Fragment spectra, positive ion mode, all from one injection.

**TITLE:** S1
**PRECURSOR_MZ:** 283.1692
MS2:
107.049=10000 = C7H7O+
108.053=1068
133.065=2043 = C9H9O+
147.078=642
189.126=1526 = C13H17O+ (loss of C6H6O)
190.132=534
283.166=2168 = C19H23O2+ precursor
//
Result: Likely formula C19H22O2 ([M+H]+, ion C19H23O2+). A better scan would help confirm this. (p = 0.73). Eluted at 4.2 min.

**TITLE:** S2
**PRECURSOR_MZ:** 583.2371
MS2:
129.071=479
143.086=1183 = C11H11+
149.061=598
159.115=492
170.091=518
183.117=465 = C14H15+
201.126=2114 = C14H17O+
267.071=465 = C9H15O9+
278.276=465
343.151=825 = C18H24NaO5+
348.975=465
391.867=452
403.177=1503
404.177=798
435.081=558
463.191=1609 = C22H32NaO9+
464.203=745
494.260=612
523.216=4653
524.223=1104
580.308=798
583.237=10000 = C26H40NaO13+ precursor
//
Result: Composition C26H40NaO13+; not identified further. A better scan would help confirm this. (p = 0.93). Eluted at 4.4 min.

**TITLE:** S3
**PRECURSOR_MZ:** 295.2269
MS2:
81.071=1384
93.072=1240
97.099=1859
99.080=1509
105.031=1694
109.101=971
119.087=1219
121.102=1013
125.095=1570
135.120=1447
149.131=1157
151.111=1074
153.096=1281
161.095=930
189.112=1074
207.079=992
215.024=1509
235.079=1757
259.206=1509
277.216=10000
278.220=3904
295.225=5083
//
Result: Tentatively the lipid FA 18:3;O (C18H30O3, [M+H]+). Eluted at 4.0 min.

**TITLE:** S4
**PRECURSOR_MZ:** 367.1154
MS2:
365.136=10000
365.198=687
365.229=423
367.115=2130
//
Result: Tentative composition C19H20NaO6+. A better scan would help confirm this. Some main peaks are unassigned, so the spectrum may be mixed. Eluted at 4.3 min.

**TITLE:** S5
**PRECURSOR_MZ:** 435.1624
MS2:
129.070=51 = C10H9+
175.107=60
235.132=123 = C14H19O3+
377.159=177 = C20H25O7+ (loss of H3NaO2)
433.228=53
435.163=10000 = C20H28NaO9+ precursor
//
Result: Tentative composition C20H28NaO9+. A better scan would help confirm this. (p = 0.79). Eluted at 4.1 min.

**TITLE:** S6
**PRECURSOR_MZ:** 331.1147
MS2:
105.034=1271 = C7H5O+
127.114=405
149.059=10000 = C9H9O2+
150.063=1185
331.116=3711 = C16H20NaO6+ precursor
//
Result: Tentative composition C16H20NaO6+. A better scan would help confirm this. (p = 0.81). Eluted at 4.1 min.

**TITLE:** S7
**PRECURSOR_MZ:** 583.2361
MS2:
81.075=296
128.062=413 = C10H8+•
130.077=449 = C10H10+•
143.084=485
144.094=413
201.128=539 = C14H17O+
202.130=341
261.108=395 = C13H18NaO4+
268.199=341
272.861=368
283.134=494 = C18H19O3+
332.120=539
343.151=476 = C18H24NaO5+
347.217=323 = C19H32NaO4+
393.063=359 = C12H18NaO13+
403.175=728 = C20H28NaO7+
405.180=440
463.188=1114
523.219=2174 = C26H35O11+ (loss of H5NaO2)
524.220=485
580.352=413
583.237=10000 = C26H40NaO13+ precursor
//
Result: Tentative composition C26H40NaO13+. A better scan would help confirm this. (p = 0.86). Eluted at 4.4 min.

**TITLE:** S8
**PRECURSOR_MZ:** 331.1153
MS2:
76.109=309
105.032=966 = C5H6NaO+
109.103=430
149.059=7661 = C9H9O2+
150.066=861
329.157=355
331.115=10000 = C16H20NaO6+ precursor
//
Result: Tentative composition C16H20NaO6+. A better scan would help confirm this. (p = 0.81). Eluted at 4.1 min.

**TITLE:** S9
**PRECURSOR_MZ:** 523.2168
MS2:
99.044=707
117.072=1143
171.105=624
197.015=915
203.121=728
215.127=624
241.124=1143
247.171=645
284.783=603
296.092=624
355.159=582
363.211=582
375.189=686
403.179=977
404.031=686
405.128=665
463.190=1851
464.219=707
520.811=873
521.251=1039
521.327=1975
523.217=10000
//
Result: Tentative composition C24H36NaO11+. A better scan would help confirm this. Eluted at 4.3 min.

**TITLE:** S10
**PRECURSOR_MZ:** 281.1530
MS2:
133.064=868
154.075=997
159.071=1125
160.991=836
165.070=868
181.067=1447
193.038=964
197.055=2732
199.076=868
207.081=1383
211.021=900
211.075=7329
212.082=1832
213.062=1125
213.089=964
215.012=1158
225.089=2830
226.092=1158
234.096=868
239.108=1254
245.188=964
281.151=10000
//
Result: Mass differences fit C5H8 to 213.089. Eluted at 4.4 min.

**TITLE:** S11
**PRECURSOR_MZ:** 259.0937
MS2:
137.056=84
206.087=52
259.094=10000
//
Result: Tentative composition C13H16NaO4+. A better scan would help confirm this. Eluted at 4.1 min.

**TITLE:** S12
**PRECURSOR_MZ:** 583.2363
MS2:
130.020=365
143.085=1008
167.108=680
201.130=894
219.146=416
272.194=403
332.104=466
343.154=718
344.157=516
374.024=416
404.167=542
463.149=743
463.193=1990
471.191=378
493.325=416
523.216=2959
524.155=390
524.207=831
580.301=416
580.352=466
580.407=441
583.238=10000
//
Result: Tentative composition C26H40NaO13+. A better scan would help confirm this. Eluted at 4.3 min.

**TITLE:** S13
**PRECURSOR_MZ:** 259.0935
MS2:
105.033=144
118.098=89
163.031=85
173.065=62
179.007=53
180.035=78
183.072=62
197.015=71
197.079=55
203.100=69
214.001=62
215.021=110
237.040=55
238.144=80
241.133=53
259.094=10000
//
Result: Tentative composition C13H16NaO4+. A better scan would help confirm this. Eluted at 4.1 min.

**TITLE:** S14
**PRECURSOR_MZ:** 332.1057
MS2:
140.014=2886
149.059=7021 = C9H9O2+
150.062=410
177.029=2491
178.032=399
215.022=518
276.043=313 = C14H11ClNO3+ (loss of C4H8)
332.104=10000 = C18H19ClNO3+ precursor
//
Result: Tentative composition C18H19ClNO3+. A better scan would help confirm this. (p = 0.77). Eluted at 4.3 min.

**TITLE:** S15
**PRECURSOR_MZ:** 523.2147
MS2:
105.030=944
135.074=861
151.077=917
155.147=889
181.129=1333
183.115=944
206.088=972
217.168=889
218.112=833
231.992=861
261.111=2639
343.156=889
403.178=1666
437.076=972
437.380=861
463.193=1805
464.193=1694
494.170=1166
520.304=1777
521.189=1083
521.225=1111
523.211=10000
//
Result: Tentative composition C24H36NaO11+. A better scan would help confirm this. Eluted at 4.3 min.

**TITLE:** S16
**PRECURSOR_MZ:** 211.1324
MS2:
95.047=675
105.033=2452 = C7H5O+
149.006=417
149.059=10000 = C9H9O2+ (loss of C3H10O)
150.063=1301
//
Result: Likely formula C12H18O3 ([M+H]+, ion C12H19O3+). A better scan would help confirm this. (p = 0.79). Eluted at 4.3 min.

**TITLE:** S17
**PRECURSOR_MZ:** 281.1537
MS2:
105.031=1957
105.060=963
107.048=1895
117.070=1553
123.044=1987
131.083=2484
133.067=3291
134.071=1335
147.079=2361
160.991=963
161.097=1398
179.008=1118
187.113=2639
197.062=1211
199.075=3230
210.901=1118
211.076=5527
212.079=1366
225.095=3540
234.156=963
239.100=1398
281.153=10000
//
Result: Tentative composition C19H21O2+. Eluted at 4.4 min.

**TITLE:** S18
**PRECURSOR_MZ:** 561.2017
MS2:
149.058=438 = C7H8F3+
155.050=474
160.989=1091
179.002=787
197.012=2129
215.022=1852
216.026=483
261.107=1556
277.072=886
293.069=447
295.089=1565
313.095=1932
323.079=10000
323.152=465
324.081=2478
325.167=698
341.091=9170
342.089=1315 = C20H12F4N+
515.195=2487 = C28H27F4N2O3+ (loss of CH2O2)
//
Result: Tentative composition C29H29F4N2O5+. A better scan would help confirm this. (p = 0.74). Eluted at 4.0 min.

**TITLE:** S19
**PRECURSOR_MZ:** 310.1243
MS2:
99.044=412
100.022=4275 = C4H6NS+
116.016=3479 = C4H6NOS+
118.032=3855 = C4H8NOS+
166.956=10000 = C3H4O4PS+
167.956=541
168.956=527
184.964=1206
197.996=578
223.017=1942 = C7H12O4PS+ (loss of C5H13N)
254.063=1855
255.059=433
275.204=599
279.080=679 = C11H20O4PS+ (loss of CH5N)
291.199=758
293.213=635
310.123=3105 = C12H25NO4PS+ precursor
//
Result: Likely formula C12H24NO4PS ([M+H]+, ion C12H25NO4PS+). (p = 0.82). Eluted at 4.3 min.

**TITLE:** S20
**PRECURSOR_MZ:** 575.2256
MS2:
261.109=5918 = C13H18NaO4+
262.114=811
337.105=10000
338.108=1554
//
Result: Tentative composition C31H36NaO9+. (p = 0.60). Eluted at 4.0 min.

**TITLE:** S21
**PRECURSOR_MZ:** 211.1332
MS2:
105.033=3433 = C7H5O+
149.060=10000 = C9H9O2+ (loss of C3H10O)
193.117=845
211.132=1599 = C12H19O3+ precursor
//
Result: Likely formula C12H18O3 ([M+H]+, ion C12H19O3+). A better scan would help confirm this. (p = 0.92). Eluted at 4.2 min.

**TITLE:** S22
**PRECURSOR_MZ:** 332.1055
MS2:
105.034=1288 = C7H5O+
140.013=2474
141.012=497
149.060=10000 = C9H9O2+
150.060=778
177.030=2449 = C7H10ClO3+
204.081=688 = C15H10N+
219.050=612
230.034=421
306.702=536
332.103=4873 = C18H19ClNO3+ precursor
//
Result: Likely formula C18H18ClNO3 ([M+H]+, ion C18H19ClNO3+). A better scan would help confirm this. (p = 0.73). Eluted at 4.3 min.

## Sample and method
Source: Homo sapiens
MS platform: maXis
Preparation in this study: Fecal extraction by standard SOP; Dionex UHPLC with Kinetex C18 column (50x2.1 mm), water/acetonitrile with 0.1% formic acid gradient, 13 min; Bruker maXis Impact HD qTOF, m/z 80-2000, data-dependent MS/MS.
Sample: material: feces
Title: Danone fermentation study
